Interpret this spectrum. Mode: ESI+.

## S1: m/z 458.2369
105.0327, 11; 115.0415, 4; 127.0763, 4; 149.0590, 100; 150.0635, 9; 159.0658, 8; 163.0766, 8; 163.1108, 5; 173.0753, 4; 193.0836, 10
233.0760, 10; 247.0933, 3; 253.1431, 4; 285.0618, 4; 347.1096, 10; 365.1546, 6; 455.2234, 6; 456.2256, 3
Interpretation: Likely formula C22H32O9 ([M+NH4]+, ion C22H36NO9+). Another ion of the same compound would help confirm this. RT = 5.4 min.
Assigned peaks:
- 105.0327: C7H5O+
- 149.0590: C9H9O2+
- 159.0658: C7H11O4+
- 163.0766: C10H11O2+
- 163.1108: C11H15O+
- 253.1431: C14H21O4+
- 285.0618: C12H13O8+

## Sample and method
Source: Homo sapiens
Instrument: maXis
Study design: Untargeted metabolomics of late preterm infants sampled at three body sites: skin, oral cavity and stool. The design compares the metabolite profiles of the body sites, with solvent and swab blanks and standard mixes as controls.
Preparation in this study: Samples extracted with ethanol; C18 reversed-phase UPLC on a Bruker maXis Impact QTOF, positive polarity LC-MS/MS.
Clinical group: healthy late preterm infant
Method: C18 RP-UPLC maXis Impact positive mode
Material: feces
